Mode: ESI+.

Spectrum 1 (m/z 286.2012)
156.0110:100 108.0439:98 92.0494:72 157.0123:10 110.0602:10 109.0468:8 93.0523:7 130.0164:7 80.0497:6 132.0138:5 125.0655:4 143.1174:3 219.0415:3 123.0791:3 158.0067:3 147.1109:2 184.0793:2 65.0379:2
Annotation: Composition C15H28NO4+; not identified further. This scan alone may not settle the call. Estimated probability 0.90. Eluted at 2.8 min.
Assigned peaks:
110.0602 C6H8NO+
108.0439 C6H6NO+
92.0494 C6H6N+
80.0497 C5H6N+

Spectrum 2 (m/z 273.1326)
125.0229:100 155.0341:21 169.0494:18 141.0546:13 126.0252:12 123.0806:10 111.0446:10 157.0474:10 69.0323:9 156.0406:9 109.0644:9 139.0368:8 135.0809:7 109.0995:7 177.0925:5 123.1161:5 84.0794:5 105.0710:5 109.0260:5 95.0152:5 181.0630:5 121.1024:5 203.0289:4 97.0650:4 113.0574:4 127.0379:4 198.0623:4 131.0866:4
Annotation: Tentative composition C13H21O6+. Estimated probability 0.53. Eluted at 2.8 min.
Assigned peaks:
169.0494 C8H9O4+
155.0341 C7H7O4+
141.0546 C7H9O3+
135.0809 C9H11O+
127.0379 C6H7O3+
125.0229 C6H5O3+
123.1161 C9H15+
111.0446 C6H7O2+
109.0644 C7H9O+
97.0650 C6H9O+
69.0323 C4H5O+

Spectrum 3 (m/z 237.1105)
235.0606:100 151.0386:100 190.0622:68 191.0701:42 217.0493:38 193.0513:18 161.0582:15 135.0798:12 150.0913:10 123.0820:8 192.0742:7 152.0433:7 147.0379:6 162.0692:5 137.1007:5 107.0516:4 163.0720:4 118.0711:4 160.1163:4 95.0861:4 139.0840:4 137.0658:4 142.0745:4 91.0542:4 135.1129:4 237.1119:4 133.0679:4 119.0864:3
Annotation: Tentative composition C13H17O4+. Estimated probability 0.84. Eluted at 2.9 min.
Assigned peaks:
237.1119 C13H17O4+ (precursor)
191.0701 C11H11O3+
190.0622 C11H10O3+•
161.0582 C10H9O2+
151.0386 C8H7O3+
135.0798 C9H11O+

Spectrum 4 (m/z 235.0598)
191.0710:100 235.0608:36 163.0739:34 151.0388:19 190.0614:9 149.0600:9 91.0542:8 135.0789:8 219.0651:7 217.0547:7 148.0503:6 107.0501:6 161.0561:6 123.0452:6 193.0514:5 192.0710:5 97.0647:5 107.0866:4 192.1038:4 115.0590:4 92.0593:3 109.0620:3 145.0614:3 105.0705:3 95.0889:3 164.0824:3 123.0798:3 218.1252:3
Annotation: Composition C12H11O5+; not identified further. This scan alone may not settle the call. Eluted at 2.9 min.

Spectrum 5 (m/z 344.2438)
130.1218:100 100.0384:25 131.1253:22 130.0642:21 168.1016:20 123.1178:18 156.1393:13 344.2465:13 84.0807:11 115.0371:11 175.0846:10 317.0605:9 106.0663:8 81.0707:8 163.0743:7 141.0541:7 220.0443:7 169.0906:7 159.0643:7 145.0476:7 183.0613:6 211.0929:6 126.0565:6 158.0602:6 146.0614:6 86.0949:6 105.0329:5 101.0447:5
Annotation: Tentative composition C18H34NO5+. Estimated probability 0.53. Eluted at 2.9 min.
Assigned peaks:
168.1016 C9H14NO2+
163.0743 C10H11O2+
159.0643 C7H11O4+
158.0602 C10H8NO+
141.0541 C7H9O3+
130.1218 C7H16NO+
130.0642 C9H8N+
105.0329 C7H5O+
100.0384 C4H6NO2+
84.0807 C5H10N+

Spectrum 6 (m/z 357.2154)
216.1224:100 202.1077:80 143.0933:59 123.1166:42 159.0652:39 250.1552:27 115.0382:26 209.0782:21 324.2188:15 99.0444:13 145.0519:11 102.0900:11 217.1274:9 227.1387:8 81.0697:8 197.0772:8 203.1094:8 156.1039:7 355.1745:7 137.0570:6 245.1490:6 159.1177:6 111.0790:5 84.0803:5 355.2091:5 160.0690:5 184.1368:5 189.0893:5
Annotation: Probably not a sample metabolite as such: magnesium adduct ion, MgC17H34N2O2Cl+. Estimated probability 0.51. Eluted at 3.0 min.

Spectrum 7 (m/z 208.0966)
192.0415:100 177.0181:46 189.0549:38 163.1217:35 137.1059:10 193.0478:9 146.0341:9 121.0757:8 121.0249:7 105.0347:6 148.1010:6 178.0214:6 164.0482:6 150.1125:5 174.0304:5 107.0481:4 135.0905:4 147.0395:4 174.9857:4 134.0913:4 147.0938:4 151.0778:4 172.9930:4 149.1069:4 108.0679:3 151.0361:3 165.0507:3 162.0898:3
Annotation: Tentative composition C11H14NO3+. Much of the strong signal is not assigned to this ion. Eluted at 3.0 min.

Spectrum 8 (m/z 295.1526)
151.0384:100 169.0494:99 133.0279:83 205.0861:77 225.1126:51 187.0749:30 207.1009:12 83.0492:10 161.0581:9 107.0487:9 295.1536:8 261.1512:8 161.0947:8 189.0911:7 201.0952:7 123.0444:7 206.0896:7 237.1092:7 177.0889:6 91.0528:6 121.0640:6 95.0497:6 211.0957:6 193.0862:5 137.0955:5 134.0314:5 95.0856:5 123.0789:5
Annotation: Tentative composition C14H24NaO5+. Another ion of the same compound would help confirm this. Estimated probability 0.69. Eluted at 3.0 min.
Assigned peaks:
295.1536 C14H24NaO5+ (precursor)
237.1092 C11H18NaO4+
225.1126 C12H17O4+
211.0957 C11H15O4+
207.1009 C12H15O3+
193.0862 C11H13O3+
189.0911 C12H13O2+
177.0889 C9H14NaO2+
169.0494 C8H9O4+
161.0947 C11H13O+
151.0384 C8H7O3+
137.0955 C9H13O+
133.0279 C8H5O2+
121.0640 C8H9O+
107.0487 C7H7O+
95.0856 C7H11+
95.0497 C6H7O+
83.0492 C5H7O+

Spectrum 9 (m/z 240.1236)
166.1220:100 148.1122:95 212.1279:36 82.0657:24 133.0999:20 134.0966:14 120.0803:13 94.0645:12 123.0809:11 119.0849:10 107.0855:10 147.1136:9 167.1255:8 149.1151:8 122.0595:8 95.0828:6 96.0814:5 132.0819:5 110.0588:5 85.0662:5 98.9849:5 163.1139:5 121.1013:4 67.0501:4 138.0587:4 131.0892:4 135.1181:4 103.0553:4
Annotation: C12H18NO4+; most likely C12H17NO4 as [M+H]+. No structure assigned. Estimated probability 0.84. Eluted at 3.2 min.
Assigned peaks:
212.1279 C11H18NO3+
166.1220 C10H16NO+
148.1122 C10H14N+
134.0966 C9H12N+
133.0999 C10H13+
122.0595 C7H8NO+
121.1013 C9H13+
120.0803 C8H10N+
119.0849 C9H11+
110.0588 C6H8NO+
107.0855 C8H11+
96.0814 C6H10N+
94.0645 C6H8N+
82.0657 C5H8N+

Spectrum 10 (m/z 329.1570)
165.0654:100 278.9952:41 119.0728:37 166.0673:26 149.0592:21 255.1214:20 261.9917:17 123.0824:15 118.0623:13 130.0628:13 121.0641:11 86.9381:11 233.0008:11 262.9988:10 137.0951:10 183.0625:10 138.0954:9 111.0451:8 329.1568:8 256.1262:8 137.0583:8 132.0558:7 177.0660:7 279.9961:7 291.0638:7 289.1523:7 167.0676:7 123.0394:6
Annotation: Not annotated. Eluted at 3.2 min.

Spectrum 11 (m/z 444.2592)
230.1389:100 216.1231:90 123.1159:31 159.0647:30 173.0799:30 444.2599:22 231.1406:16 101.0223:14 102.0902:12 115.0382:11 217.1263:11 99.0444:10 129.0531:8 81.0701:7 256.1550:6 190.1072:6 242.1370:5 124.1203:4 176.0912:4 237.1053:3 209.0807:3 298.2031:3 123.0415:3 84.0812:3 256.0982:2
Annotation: Tentative composition C22H38NO8+. Estimated probability 0.69. Eluted at 3.2 min.
Ranked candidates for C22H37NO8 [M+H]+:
CCOC(=O)CCC(=O)OCCN1C(C)(C)CC(OC(=O)CCC(=O)OC)CC1(C)C (in silico), p=12%
none of these, p=88%
Assigned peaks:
444.2599 C22H38NO8+ (precursor)
242.1370 C12H20NO4+
230.1389 C11H20NO4+
216.1231 C10H18NO4+
190.1072 C8H16NO4+
176.0912 C7H14NO4+
173.0799 C8H13O4+
159.0647 C7H11O4+
123.1159 C9H15+
115.0382 C5H7O3+
102.0902 C5H12NO+
101.0223 C4H5O3+
99.0444 C5H7O2+
81.0701 C6H9+

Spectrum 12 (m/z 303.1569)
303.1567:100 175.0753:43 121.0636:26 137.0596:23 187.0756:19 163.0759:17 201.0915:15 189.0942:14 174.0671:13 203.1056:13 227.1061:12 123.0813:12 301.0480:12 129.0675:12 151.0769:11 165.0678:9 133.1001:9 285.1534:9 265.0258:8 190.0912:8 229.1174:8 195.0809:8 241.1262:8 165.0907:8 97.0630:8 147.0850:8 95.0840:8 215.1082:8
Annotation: Tentative composition C16H24NaO4+. Eluted at 3.2 min.

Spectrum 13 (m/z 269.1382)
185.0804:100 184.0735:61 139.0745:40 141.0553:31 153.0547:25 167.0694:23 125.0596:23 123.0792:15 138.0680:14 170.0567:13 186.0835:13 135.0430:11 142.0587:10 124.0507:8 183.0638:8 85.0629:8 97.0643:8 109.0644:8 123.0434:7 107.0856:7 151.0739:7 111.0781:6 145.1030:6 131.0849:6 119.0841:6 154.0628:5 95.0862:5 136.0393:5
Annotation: By mass alone: 153.0547 C8H9O3+, 131.0849 C10H11+, 125.0596 C7H9O2+, 109.0644 C7H9O+, 107.0856 C8H11+. Eluted at 3.3 min.

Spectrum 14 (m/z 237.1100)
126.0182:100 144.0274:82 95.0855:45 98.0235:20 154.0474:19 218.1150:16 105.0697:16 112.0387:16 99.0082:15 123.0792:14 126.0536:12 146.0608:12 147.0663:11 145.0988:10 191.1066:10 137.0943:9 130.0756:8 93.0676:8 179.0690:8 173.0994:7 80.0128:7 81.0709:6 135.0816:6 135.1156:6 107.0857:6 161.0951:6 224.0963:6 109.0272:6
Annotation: Tentative composition C11H18NaO4+. This spectrum alone may not be enough to confirm it. Much of the strong signal is not assigned to this ion. Eluted at 3.3 min.

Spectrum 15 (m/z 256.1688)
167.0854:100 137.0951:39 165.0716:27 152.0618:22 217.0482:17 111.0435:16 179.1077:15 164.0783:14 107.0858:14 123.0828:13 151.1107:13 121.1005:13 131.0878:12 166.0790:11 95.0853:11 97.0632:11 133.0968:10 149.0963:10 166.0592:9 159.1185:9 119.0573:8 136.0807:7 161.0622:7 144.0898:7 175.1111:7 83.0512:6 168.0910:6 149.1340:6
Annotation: Tentative composition C17H22NO+. Estimated probability 0.84. Eluted at 3.4 min.
Assigned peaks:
175.1111 C12H15O+
167.0854 C13H11+
152.0618 C12H8+•
151.1107 C10H15O+
149.0963 C10H13O+
137.0951 C9H13O+
121.1005 C9H13+
107.0858 C8H11+
95.0853 C7H11+

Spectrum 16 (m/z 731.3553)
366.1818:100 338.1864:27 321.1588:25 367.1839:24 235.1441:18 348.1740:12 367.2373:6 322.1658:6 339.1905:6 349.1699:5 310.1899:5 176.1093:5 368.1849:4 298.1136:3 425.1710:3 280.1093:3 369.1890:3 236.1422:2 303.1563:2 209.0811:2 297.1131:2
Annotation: Tentative composition C42H47N6O6+. Estimated probability 0.83. Eluted at 3.5 min.
Assigned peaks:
367.2373 C23H31N2O2+
349.1699 C25H21N2+
348.1740 C26H22N+
322.1658 C18H20N5O+
321.1588 C20H21N2O2+
310.1899 C19H24N3O+
235.1441 C13H19N2O2+

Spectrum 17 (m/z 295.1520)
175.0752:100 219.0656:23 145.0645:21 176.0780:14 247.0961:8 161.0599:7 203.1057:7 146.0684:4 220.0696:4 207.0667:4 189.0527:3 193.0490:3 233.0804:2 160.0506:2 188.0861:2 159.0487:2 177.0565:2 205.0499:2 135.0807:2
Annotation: Tentative composition C16H23O5+. Estimated probability 0.73. Eluted at 3.5 min.
Assigned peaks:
247.0961 C14H15O4+
203.1057 C13H15O2+
175.0752 C11H11O2+
161.0599 C10H9O2+
145.0645 C10H9O+

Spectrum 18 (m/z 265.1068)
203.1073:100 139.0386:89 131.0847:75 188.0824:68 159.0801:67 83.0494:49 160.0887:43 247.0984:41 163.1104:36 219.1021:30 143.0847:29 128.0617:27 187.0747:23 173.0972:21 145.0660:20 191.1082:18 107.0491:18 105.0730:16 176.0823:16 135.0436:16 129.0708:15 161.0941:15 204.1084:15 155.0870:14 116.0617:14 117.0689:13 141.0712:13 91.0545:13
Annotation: C14H17O5+; most likely C14H16O5 as [M+H]+. No structure assigned. Estimated probability 0.96. Eluted at 3.6 min.
Ranked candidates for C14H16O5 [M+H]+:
Infectopyrone, COc1cc(C(C)=CC(C)=CC(=O)O)oc(=O)c1C, p=19%
none of these, p=81%
Assigned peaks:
188.0824 C12H12O2+•
187.0747 C12H11O2+
176.0823 C11H12O2+•
163.1104 C11H15O+
160.0887 C11H12O+•
159.0801 C11H11O+
143.0847 C11H11+
139.0386 C7H7O3+
135.0436 C8H7O2+
131.0847 C10H11+
128.0617 C10H8+•
117.0689 C9H9+
116.0617 C9H8+•
107.0491 C7H7O+
91.0545 C7H7+
83.0494 C5H7O+

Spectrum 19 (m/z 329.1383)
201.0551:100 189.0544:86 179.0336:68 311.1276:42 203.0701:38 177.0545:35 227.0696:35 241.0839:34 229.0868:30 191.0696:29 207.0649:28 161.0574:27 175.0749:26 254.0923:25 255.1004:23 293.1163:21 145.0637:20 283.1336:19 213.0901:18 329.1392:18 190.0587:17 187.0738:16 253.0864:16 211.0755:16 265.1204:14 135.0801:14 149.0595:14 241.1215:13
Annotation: Composition C19H21O5+; not identified further. Estimated probability 0.99. Eluted at 3.7 min.
Assigned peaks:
329.1392 C19H21O5+ (precursor)
311.1276 C19H19O4+
293.1163 C19H17O3+
265.1204 C18H17O2+
255.1004 C16H15O3+
254.0923 C16H14O3+•
253.0864 C16H13O3+
241.1215 C16H17O2+
241.0839 C15H13O3+
227.0696 C14H11O3+
213.0901 C14H13O2+
211.0755 C14H11O2+
207.0649 C11H11O4+
203.0701 C12H11O3+
191.0696 C11H11O3+
189.0544 C11H9O3+
187.0738 C12H11O2+
179.0336 C9H7O4+
177.0545 C10H9O3+
175.0749 C11H11O2+
149.0595 C9H9O2+
145.0637 C10H9O+
135.0801 C9H11O+

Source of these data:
Species: Engyodontium album
MS platform: impact HD
Preparation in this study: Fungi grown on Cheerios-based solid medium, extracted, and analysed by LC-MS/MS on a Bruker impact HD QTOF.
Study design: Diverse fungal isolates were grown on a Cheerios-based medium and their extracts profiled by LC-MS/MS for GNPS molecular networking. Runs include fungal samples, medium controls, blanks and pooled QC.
Medium: Cheerios-based medium
Material: fungal culture extract
Study: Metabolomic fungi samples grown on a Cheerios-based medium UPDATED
